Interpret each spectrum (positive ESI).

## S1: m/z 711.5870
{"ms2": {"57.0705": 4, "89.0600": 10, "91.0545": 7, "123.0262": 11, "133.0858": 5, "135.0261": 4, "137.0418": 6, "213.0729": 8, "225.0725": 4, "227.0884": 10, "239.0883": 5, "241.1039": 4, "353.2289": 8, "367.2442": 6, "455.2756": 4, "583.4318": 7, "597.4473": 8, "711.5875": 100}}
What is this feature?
Fragments with one fitting formula: 91.0545 C7H7+, 89.0600 C4H9O2+, 57.0705 C4H9+. Retention 3.9 min.

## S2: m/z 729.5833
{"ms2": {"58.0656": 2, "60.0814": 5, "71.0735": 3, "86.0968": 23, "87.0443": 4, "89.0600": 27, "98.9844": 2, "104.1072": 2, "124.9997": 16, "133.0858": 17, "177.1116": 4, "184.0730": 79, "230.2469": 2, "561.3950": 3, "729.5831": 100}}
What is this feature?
Fragments with one fitting formula: 89.0600 C4H9O2+, 86.0968 C5H12N+, 60.0814 C3H10N+. Retention 4.0 min.

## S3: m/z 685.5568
{"ms2": {"86.0968": 1, "87.0444": [2, "C4H7O2+"], "89.0600": 20, "130.0857": 1, "133.0858": 13, "177.1119": 4, "184.0735": 1, "221.1381": 1, "385.2930": [1, "C20H42NaO5+"], "429.3165": 2, "503.3047": 1, "517.3711": [3, "C26H54NaO8+"], "685.5561": [100, "precursor"]}}
Which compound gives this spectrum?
Ion formula probably C38H78NaO8+. Another ion of the same compound would help confirm this. (p = 0.59). Retention 4.2 min.

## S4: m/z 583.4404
{"ms2": {"57.0705": 3, "87.0444": [7, "C4H7O2+"], "89.0600": [100, "C4H9O2+"], "130.0863": 4, "131.0703": 2, "133.0858": 64, "177.1119": 18, "221.1376": 3, "327.2017": 2, "371.2253": 2, "415.2531": [8, "C18H39O10+"]}}
Annotation?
Likely Polidocanol, CCCCCCCCCCCCOCCOCCOCCOCCOCCOCCOCCOCCOCCO or a close isomer (C30H62O10, [M+H]+). Class: Organooxygen compounds. (p = 0.86). Retention 4.2 min.
Chance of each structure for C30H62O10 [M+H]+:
0.47 Polidocanol, CCCCCCCCCCCCOCCOCCOCCOCCOCCOCCOCCOCCOCCO
0.53 something else

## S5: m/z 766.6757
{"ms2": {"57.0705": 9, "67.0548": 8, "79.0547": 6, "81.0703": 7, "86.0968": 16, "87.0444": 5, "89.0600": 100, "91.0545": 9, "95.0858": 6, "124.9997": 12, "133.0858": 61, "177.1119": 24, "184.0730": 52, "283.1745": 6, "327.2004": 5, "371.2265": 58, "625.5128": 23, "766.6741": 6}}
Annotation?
Fragments with one fitting formula: 95.0858 C7H11+, 91.0545 C7H7+, 89.0600 C4H9O2+, 87.0444 C4H7O2+, 86.0968 C5H12N+, 81.0703 C6H9+, 79.0547 C6H7+, 67.0548 C5H7+, 57.0705 C4H9+. Retention 4.4 min.

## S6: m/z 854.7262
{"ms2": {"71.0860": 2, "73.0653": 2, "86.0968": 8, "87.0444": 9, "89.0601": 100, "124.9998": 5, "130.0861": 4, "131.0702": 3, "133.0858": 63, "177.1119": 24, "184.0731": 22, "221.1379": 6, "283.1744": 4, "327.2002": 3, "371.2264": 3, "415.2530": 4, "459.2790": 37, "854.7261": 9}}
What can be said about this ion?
Fragments with one fitting formula: 89.0601 C4H9O2+, 87.0444 C4H7O2+, 86.0968 C5H12N+. Retention 4.5 min.

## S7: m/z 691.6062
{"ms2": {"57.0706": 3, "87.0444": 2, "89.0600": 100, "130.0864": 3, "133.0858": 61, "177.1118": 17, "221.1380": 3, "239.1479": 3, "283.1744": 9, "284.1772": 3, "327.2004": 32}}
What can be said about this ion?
Candidate ion formulas, none certain: C40H83O8+ (score 0.77, explains 90%). Top candidate: [M+H]+ of C40H82O8. Assuming C40H83O8+: main product ions: 327.2004 C14H31O8+, 283.1744 C12H27O7+. Retention 4.5 min.

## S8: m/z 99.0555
{"ms2": {"56.0502": [24, "C3H6N+ (loss of HNCO)"], "57.0455": [13, "C2H5N2+ (loss of C2H2O)"], "58.0294": [10, "C2H4NO+ (loss of C2H3N)"], "58.0658": 9, "63.9716": 2, "69.0453": [2, "C3H5N2+ (loss of CH2O)"], "71.0609": [2, "C3H7N2+ (loss of CO)"], "72.0449": [25, "C3H6NO+ (loss of HCN)"], "81.0451": [7, "C4H5N2+ (loss of H2O)"], "82.0656": 32, "99.0556": [100, "precursor"]}}
What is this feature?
Composition C4H7N2O+; not identified further. (p = 1.00). Retention 4.7 min.

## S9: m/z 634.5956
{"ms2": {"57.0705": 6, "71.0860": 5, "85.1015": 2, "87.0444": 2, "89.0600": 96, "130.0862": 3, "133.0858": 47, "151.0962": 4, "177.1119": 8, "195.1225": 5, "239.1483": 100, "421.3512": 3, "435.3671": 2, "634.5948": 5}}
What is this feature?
Fragments with one fitting formula: 89.0600 C4H9O2+, 57.0705 C4H9+. Retention 4.8 min.

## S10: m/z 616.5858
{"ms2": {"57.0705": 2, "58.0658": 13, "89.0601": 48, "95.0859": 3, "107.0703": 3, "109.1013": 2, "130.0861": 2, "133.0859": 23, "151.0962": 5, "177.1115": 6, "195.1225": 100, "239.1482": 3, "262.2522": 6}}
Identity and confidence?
Fragments with one fitting formula: 89.0601 C4H9O2+, 58.0658 C3H8N+. Retention 5.0 min.

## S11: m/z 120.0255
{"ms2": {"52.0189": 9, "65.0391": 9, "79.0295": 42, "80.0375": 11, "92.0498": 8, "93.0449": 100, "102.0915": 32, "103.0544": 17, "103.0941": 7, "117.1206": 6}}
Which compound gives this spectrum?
No confident match or formula. Retention 5.4 min.

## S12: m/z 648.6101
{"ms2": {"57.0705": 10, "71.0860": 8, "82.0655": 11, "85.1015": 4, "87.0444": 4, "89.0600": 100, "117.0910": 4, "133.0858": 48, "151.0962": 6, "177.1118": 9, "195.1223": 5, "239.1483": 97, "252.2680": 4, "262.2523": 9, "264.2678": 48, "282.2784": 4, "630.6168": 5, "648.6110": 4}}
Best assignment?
Fragments with one fitting formula: 89.0600 C4H9O2+, 82.0655 C5H8N+, 71.0860 C5H11+, 57.0705 C4H9+. Retention 5.4 min.

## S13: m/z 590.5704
{"ms2": {"57.0705": 4, "71.0861": 2, "82.0655": 3, "89.0600": 73, "107.0705": [5, "C4H11O3+"], "130.0861": 2, "133.0858": 25, "151.0963": [5, "C6H15O4+"], "177.1120": 5, "195.1225": [100, "C8H19O5+"], "250.2523": 3, "264.2679": [14, "C18H34N+"], "590.5755": [2, "precursor"]}}
Which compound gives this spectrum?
Ion formula probably C35H76NO5+. (p = 0.58). Retention 5.6 min.
Chance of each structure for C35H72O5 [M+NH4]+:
0.18 CCCCCCCCCCCCCCCCCCCCCCCCCCCOCCOCCOCCOCCO (in silico)
0.82 something else

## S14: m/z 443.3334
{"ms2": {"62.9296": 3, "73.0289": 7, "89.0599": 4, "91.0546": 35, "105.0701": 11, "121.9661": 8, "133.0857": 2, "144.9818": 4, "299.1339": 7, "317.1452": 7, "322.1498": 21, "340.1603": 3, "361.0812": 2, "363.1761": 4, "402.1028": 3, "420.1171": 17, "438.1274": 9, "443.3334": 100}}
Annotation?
Composition C23H48NaO6+; not identified further. Another ion of the same compound would help confirm this. Retention 5.7 min.

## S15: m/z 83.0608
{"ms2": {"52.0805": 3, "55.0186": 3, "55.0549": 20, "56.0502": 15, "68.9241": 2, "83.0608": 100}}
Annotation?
C4H7N2+; most likely C4H6N2 as [M+H]+. No structure assigned. Retention 5.7 min.

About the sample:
Instrument: q-exactive plus
Run type: pooled QC
Study: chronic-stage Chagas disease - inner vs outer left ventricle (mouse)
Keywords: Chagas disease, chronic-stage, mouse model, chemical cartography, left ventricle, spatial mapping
